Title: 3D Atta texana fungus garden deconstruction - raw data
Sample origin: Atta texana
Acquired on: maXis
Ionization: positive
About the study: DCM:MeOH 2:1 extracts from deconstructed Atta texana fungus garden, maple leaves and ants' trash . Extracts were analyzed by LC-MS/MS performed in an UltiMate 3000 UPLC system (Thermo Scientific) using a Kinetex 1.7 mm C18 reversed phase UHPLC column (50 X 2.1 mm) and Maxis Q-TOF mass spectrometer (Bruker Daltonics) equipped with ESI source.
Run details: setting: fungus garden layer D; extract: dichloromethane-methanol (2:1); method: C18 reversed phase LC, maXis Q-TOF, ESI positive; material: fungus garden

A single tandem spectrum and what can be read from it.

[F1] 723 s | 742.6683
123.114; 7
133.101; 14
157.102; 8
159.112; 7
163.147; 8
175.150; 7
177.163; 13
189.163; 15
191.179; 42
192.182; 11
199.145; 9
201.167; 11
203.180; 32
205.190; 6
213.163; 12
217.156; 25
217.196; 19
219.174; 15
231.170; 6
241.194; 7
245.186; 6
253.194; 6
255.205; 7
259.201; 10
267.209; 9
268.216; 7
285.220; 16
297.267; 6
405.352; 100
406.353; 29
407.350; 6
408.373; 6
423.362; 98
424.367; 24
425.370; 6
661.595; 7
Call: Tentatively C=C1C(O)CC2(C)C(O)CC3(C)C(CCC4C5(C)CCC(OC(=O)CCCCCCCCCCCCCCCCC)C(C)(C)C5CCC43C)C2C1C or a related isomer (C48H84O4, [M+NH4]+). Estimated probability 0.50.
Peaks: 157.102 C12H13+ | 163.147 C12H19+ | 177.163 C13H21+ | 189.163 C14H21+ | 191.179 C14H23+ | 203.180 C15H23+ | 213.163 C16H21+ | 217.196 C16H25+ | 219.174 C15H23O+ | 241.194 C18H25+ | 253.194 C19H25+ | 267.209 C20H27+ | 285.220 C20H29O+ | 405.352 C30H45+ | 407.350 C26H47O3+
